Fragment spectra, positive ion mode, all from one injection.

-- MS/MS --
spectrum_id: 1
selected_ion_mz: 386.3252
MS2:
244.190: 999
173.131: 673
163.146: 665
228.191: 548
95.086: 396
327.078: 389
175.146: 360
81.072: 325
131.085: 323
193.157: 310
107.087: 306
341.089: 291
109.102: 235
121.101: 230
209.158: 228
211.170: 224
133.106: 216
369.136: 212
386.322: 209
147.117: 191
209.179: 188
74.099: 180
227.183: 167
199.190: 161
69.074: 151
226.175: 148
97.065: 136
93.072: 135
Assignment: Composition C22H44NO4+; not identified further. A better scan would help confirm this. tR 3.0 min.

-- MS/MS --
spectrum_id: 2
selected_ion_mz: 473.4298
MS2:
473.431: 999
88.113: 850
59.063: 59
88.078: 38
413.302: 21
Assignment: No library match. Ranked ion formulas (unconfirmed): C27H57N2O4+ (score 0.32, explains 48%). Small ions: 88.113 C5H14N+. tR 3.0 min.

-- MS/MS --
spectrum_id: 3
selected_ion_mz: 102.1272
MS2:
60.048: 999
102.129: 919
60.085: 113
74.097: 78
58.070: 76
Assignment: Ion formula probably C6H16N+. tR 3.0 min.

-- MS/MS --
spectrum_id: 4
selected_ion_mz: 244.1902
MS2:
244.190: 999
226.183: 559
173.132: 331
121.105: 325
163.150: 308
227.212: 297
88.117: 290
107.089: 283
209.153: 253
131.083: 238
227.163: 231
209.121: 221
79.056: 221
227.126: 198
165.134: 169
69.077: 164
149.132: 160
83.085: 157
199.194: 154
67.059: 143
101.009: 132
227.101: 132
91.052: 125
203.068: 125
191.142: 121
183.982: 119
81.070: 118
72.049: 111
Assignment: Composition C13H26NO3+; not identified further. Much of the strong signal is not assigned to this ion. tR 3.0 min.

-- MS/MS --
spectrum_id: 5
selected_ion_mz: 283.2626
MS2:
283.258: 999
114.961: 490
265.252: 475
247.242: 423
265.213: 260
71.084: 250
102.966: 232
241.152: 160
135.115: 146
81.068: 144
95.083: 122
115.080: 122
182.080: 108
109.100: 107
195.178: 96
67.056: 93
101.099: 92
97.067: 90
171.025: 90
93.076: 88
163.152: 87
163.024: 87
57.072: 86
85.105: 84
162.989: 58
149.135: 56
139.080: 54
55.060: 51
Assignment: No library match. No confident formula. Precursor loses H2O to 265.252, 2 H2O to 247.242. tR 3.0 min.

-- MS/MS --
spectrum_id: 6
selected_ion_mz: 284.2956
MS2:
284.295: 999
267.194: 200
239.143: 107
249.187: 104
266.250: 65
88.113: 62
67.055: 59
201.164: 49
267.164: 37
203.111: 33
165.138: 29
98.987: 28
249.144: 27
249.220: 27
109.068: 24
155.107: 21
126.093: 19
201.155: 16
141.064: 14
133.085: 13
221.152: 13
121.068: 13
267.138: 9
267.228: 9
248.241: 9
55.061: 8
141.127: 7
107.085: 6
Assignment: Ion formula probably C18H38NO+. A better scan would help confirm this. tR 3.0 min.

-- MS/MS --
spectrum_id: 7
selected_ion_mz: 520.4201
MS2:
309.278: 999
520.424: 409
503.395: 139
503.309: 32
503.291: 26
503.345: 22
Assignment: Composition C28H58NO7+; not identified further. A better scan would help confirm this. Much of the strong signal is not assigned to this ion. tR 3.0 min.

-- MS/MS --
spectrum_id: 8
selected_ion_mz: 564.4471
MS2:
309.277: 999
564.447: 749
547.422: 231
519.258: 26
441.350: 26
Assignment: Likely CCCCCCCCC=CCCCCCCCC(=O)OCCOCCOCCOCCOCCOCCO or a close isomer (C30H58O8, [M+NH4]+). (p = 0.73). tR 3.0 min.
Peak formulas, by exact mass: 564.447 = precursor; 547.422 = C30H59O8+ (loss of NH3); 309.277 = C20H37O2+
Possible structures for C30H58O8 [M+NH4]+ (probability): CCCCCCCCC=CCCCCCCCC(=O)OCCOCCOCCOCCOCCOCCO (0.73); none of these (0.27)

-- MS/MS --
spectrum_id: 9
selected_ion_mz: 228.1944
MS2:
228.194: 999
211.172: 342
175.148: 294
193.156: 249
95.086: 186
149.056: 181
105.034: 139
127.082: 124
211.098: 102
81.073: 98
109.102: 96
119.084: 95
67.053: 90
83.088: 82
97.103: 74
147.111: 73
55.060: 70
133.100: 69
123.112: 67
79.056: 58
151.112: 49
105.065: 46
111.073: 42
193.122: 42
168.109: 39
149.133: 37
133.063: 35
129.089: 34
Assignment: Composition C13H26NO2+; not identified further. A better scan would help confirm this. tR 3.0 min.

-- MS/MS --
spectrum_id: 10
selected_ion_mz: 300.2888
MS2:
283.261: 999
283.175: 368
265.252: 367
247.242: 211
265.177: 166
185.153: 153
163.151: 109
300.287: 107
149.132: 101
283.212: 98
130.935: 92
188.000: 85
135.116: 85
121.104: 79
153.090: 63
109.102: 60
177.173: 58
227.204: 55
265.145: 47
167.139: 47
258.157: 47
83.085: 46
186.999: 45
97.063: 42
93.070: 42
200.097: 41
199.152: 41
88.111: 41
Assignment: A weak lead: FA 18:1, C18H34O2, [M+NH4]+. (p = 0.69). tR 3.0 min.
Peak formulas, by exact mass: 300.287 = precursor; 283.261 = C18H35O2+ (loss of NH3); 265.252 = C18H33O+ (loss of H2O + NH3); 247.242 = C18H31+ (loss of 2 H2O + NH3); 185.153 = C11H21O2+ (loss of C7H17N); 149.132 = C11H17+ (loss of C7H21NO2); 135.116 = C10H15+ (loss of C8H23NO2); 109.102 = C8H13+ (loss of C10H25NO2); 93.070 = C7H9+; 83.085 = C6H11+

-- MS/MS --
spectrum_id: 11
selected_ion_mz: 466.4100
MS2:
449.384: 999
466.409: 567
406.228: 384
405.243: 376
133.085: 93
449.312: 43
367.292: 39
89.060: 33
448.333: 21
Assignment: Ion C25H56NO6+, likely [M+NH4]+ of C25H52O6; structure open. A better scan would help confirm this. (p = 0.86). tR 3.0 min.
Peak formulas, by exact mass: 466.409 = precursor; 449.384 = C25H53O6+ (loss of NH3)
Possible structures for C25H52O6 [M+NH4]+ (probability): CCCCCCCCCCCCCCCOCCOCCOCCOCCOCCO (0.36); CC(C)CCCC(C)CCCC(C)CCOCCOCCOCCOCCOCCO (0.04); none of these (0.60)

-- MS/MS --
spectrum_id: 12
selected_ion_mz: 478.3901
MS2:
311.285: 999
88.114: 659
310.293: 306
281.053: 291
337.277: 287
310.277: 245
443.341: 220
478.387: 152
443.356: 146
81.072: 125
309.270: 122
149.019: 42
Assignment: Ion formula probably C29H52NO4+. A better scan would help confirm this. tR 3.0 min.

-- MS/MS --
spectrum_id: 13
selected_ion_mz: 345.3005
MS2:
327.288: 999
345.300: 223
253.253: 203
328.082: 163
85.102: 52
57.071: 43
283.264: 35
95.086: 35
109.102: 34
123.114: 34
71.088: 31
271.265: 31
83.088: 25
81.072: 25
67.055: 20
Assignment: A weak lead: MG 17:0, C20H40O4, [M+H]+. (p = 0.62). tR 3.1 min.
Peak formulas, by exact mass: 345.300 = precursor; 327.288 = C20H39O3+ (loss of H2O); 253.253 = C17H33O+ (loss of C3H8O3); 85.102 = C6H13+

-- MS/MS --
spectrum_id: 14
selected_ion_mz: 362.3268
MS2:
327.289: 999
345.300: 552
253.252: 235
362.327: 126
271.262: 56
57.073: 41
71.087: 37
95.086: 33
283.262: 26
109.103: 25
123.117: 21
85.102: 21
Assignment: Probably MG 17:0, C20H40O4, as [M+NH4]+. (p = 0.83). tR 3.1 min.
Peak formulas, by exact mass: 362.327 = precursor; 345.300 = C20H41O4+ (loss of NH3); 327.289 = C20H39O3+ (loss of H2O + NH3); 271.262 = C17H35O2+ (loss of C3H9NO2); 253.252 = C17H33O+ (loss of C3H11NO3)

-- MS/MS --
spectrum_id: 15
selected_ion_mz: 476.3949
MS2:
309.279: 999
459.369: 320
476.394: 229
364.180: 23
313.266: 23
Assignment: Composition C26H54NO6+; not identified further. Much of the strong signal is not assigned to this ion. tR 3.1 min.

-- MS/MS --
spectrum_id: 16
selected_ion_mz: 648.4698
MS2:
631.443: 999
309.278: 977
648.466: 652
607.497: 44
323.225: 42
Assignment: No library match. Ranked ion formulas (unconfirmed): C34H66NO10+ (score 0.51, explains 89%); C38H63N3NaO4+ (score 0.25, explains 93%); C40H62N3O4+ (score 0.22, explains 93%). If right, neutral C34H62O10, [M+NH4]+. Assuming C34H66NO10+: fragment formulas: 631.443 C34H63O10+, 309.278 C20H37O2+. Precursor loses NH3 to 631.443. tR 3.1 min.

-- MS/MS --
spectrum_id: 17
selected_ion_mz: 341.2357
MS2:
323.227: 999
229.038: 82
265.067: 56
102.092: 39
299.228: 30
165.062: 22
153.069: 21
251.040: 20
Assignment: Reads as calcium adduct ion (CaC18H37O3+). (p = 0.53). tR 3.1 min.

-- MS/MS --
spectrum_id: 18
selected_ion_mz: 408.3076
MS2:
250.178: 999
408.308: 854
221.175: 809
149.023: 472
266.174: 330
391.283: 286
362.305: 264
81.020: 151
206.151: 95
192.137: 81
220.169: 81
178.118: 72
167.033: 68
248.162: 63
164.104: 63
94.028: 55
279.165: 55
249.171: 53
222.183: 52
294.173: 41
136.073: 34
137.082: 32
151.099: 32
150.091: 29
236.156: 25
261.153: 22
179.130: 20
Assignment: Ion formula probably C24H42NO4+. A better scan would help confirm this. (p = 0.89). tR 3.2 min.
Peak formulas, by exact mass: 408.308 = precursor; 391.283 = C24H39O4+ (loss of NH3); 362.305 = C23H40NO2+ (loss of CH2O2); 266.174 = C15H24NO3+ (loss of C9H18O); 250.178 = C15H24NO2+ (loss of C9H18O2); 221.175 = C11H25O4+ (loss of C13H17N); 220.169 = C14H22NO+ (loss of C10H20O3); 149.023 = C8H5O3+

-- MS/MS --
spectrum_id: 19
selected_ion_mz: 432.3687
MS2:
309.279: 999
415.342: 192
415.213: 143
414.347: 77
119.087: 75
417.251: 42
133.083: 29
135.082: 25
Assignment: Ion formula probably C24H50NO5+. Much of the strong signal is not assigned to this ion. tR 3.3 min.

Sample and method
Sample: method: positive ion mode; run type: pooled QC
Project: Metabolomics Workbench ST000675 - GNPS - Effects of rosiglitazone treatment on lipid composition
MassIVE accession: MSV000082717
